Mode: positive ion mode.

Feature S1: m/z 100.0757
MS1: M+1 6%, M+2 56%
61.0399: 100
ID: The ion is C5H10NO+. Some main peaks are unassigned, so the spectrum may be mixed. Observed at 240 s. Energy setting: 53.

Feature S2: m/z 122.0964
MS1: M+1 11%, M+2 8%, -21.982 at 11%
53.0391: 3 "C4H5+ (loss of C4H7N)" / 75.0756: 3 / 79.0542: 9 "C6H7+ (loss of C2H5N)" / 92.0037: 5 / 107.0731: 7 "C7H9N+•" / 122.0965: 100 "C8H12N+ (precursor)"
ID: Likely formula C8H11N ([M+H]+, ion C8H12N+). Observed at 243 s. Energy setting: 53.
Structure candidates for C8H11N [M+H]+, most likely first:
2,4-Dimethylaniline, Cc1ccc(N)c(C)c1 30%
2,4,6-Trimethylpyridine, Cc1cc(C)nc(C)c1 15%
3,5-Xylidine, Cc1cc(C)cc(N)c1 14%
2,5-Xylidine, Cc1ccc(C)c(N)c1 11%
not listed 30%

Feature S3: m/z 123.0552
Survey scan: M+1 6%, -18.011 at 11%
53.0390: 6 "C4H5+ (loss of C2H2N2O)" / 58.9363: 3 / 80.0495: 41 "C5H6N+ (loss of HNCO)" / 92.0017: 8 / 96.0443: 15 "C5H6NO+ (loss of HCN)" / 123.0554: 100 "C6H7N2O+ (precursor)"
ID: Likely Nicotinamide, NC(=O)c1cccnc1 (C6H6N2O, [M+H]+). Class: Pyridines and derivatives. Observed at 253 s. Energy setting: 53.
Structure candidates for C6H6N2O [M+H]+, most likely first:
Nicotinamide, NC(=O)c1cccnc1 89%
Isonicotinamide, NC(=O)c1ccncc1 4%
not listed 7%

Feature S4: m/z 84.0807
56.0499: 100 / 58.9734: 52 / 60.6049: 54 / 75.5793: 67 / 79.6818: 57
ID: The ion is C5H10N+. A better scan would help confirm this. The spectrum may be mixed. Observed at 243 s. Energy setting: 53.

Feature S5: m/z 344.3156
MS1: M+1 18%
55.0545: 8 "C4H7+" / 60.0447: 84 "C2H6NO+" / 88.0757: 23 "C4H10NO+" / 92.0009: 20 / 92.0061: 11 / 143.1175: 8 / 174.2025: 9 / 300.2891: 15 "C18H38NO2+ (loss of C2H4O)" / 327.2016: 10 / 344.3152: 100 "C20H42NO3+ (precursor)"
ID: Ion formula probably C20H42NO3+. Observed at 240 s. Energy setting: 53.
Structure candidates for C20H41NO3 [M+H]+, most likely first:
4-(hydroxymethyl)-2-methyl-6-tetradecyl-1,3-oxazinan-5-ol, CCCCCCCCCCCCCCC1OC(C)NC(CO)C1O 7%
not listed 93%

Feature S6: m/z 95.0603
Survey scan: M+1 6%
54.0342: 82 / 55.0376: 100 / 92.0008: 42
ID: The ion is C5H7N2+. May be an in-source fragment. Some main peaks are unassigned, so the spectrum may be mixed. Observed at 253 s. Energy setting: 53.

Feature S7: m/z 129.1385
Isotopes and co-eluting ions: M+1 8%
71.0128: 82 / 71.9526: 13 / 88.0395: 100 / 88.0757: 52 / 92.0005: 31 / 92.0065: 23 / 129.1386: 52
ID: No confident match or formula. Observed at 250 s. Energy setting: 53.

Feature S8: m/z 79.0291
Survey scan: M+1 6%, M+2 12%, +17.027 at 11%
52.0186: 100 "C3H2N+ (loss of HCN)" / 52.1557: 8 / 52.6400: 8 / 53.1201: 8 / 57.3023: 10 / 57.8605: 9 / 61.9905: 10 / 65.7938: 10 / 67.1185: 9 / 72.3559: 9 /
76.6939: 9 / 79.0291: 13 "C4H3N2+ (precursor)"
ID: Likely formula C4H2N2 ([M+H]+, ion C4H3N2+). A better scan would help confirm this. Observed at 250 s. Energy setting: 53.

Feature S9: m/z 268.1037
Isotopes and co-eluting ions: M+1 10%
70.0654: 4 / 84.0811: 5 "C5H10N+" / 92.0245: 2 / 94.0403: 4 "C4H4N3+" / 119.0353: 16 "C5H3N4+" / 130.0864: 3 / 136.0619: 100 "C5H6N5+ protonated adenine" / 137.0458: 9 "C5H5N4O+" / 227.1399: 2 / 268.1037: 18 "C10H14N5O4+ (precursor)"
ID: Likely Adenosine, Nc1ncnc2c1ncn2C1OC(CO)C(O)C1O (C10H13N5O4, [M+H]+). Class: Purine nucleosides. Observed at 253 s. Energy setting: 53.
Structure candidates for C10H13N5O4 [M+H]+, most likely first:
Adenosine, Nc1ncnc2c1ncn2C1OC(CO)C(O)C1O 84%
not listed 16%

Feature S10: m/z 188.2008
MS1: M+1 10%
50.9318: 11 / 57.0702: 40 "C4H9+" / 58.0655: 70 "C3H8N+" / 64.9275: 100 / 71.0858: 38 "C5H11+" / 76.0757: 88 "C3H10NO+" / 90.9926: 14 / 96.0898: 15 / 123.9642: 39 / 146.9806: 33 /
188.2015: 39 "C11H26NO+ (precursor)"
ID: The ion is C11H26NO+. Observed at 249 s. Energy setting: 53.

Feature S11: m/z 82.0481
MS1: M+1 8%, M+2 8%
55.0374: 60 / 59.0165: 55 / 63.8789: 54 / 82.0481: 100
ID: The ion is C4H5N2+. What was isolated is the M+1 isotope of that ion. Observed at 249 s. Energy setting: 53.

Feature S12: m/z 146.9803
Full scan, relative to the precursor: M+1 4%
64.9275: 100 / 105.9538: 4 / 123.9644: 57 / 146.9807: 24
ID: Reads as inorganic or metal-containing ion. Observed at 243 s. Energy setting: 53.

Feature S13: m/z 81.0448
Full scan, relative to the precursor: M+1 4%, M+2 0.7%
51.3811: 2 / 53.9978: 55 / 54.0342: 100 "C3H4N+ (loss of HCN)" / 81.0448: 61 "C4H5N2+ (precursor)"
ID: Likely formula C4H4N2 ([M+H]+, ion C4H5N2+). Observed at 253 s. Energy setting: 53.
Structure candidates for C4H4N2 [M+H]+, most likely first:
Pyrimidine, c1cncnc1 29%
Pyridazine, c1ccnnc1 7%
Pyrazine, c1cnccn1 7%
not listed 57%

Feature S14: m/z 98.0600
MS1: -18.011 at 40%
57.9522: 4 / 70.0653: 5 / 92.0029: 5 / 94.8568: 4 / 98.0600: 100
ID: Ion formula probably C5H8NO+. Observed at 247 s. Energy setting: 53.

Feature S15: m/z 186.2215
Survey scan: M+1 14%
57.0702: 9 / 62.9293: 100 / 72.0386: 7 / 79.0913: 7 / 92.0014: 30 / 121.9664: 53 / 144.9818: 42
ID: The ion is C12H28N+. Some main peaks are unassigned, so the spectrum may be mixed. Observed at 247 s. Energy setting: 53.

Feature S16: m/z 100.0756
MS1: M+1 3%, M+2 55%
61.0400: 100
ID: Ion formula probably C5H10NO+. Some main peaks are unassigned, so the spectrum may be mixed. Observed at 243 s. Energy setting: 53.

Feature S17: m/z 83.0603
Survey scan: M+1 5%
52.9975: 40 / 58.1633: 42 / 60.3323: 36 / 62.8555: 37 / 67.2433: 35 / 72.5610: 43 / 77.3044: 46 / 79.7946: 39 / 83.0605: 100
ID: The ion is C4H7N2+. A better scan would help confirm this. Some main peaks are unassigned, so the spectrum may be mixed. Observed at 252 s. Energy setting: 53.

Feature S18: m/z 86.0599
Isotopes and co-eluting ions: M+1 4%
58.0654: 27 "C3H8N+ (loss of CO)" / 61.0720: 7 / 86.0601: 100 "C4H8NO+ (precursor)"
ID: The ion is C4H8NO+. A better scan would help confirm this. Observed at 250 s. Energy setting: 53.
Structure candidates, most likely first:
1,3-dimethylaziridin-2-one, CC1C(=O)N1C as [M+H]+ 10%
3-ethylaziridin-2-one, CCC1NC1=O as [M+H]+ 3%
1,1-dimethylaziridin-1-ium-2-one, C[N+]1(C)CC1=O as [M]+ 3%
not listed 84%

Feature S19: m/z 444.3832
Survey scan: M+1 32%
55.0546: 27 "C4H7+" / 67.0545: 22 "C5H7+" / 69.0699: 28 "C5H9+" / 78.0817: 19 / 79.0544: 45 "C6H7+" / 80.0496: 30 "C5H6N+" / 81.0703: 25 "C6H9+" / 91.0542: 93 "C7H7+" / 93.0698: 24 "C7H9+" / 95.0492: 38 "C6H7O+" /
105.0701: 68 "C8H9+" / 106.0647: 25 "C7H8N+" / 107.0733: 25 "C7H9N+•" / 107.0854: 28 "C8H11+" / 112.0763: 22 "C6H10NO+" / 120.0809: 28 "C8H10N+" / 134.0966: 48 "C9H12N+" / 136.1115: 24 "C9H14N+" / 153.1833: 19 / 193.8532: 20 /
243.1337: 21 / 252.2684: 31 "C17H34N+" / 260.2013: 81 "C17H26NO+" / 264.2703: 31 / 280.2652: 44 / 377.0356: 22 / 428.3868: 100
ID: Ion formula probably C29H50NO2+. A better scan would help confirm this. Observed at 250 s. Energy setting: 53.

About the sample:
MS platform: Thermo Q Exactive Orbitrap
Study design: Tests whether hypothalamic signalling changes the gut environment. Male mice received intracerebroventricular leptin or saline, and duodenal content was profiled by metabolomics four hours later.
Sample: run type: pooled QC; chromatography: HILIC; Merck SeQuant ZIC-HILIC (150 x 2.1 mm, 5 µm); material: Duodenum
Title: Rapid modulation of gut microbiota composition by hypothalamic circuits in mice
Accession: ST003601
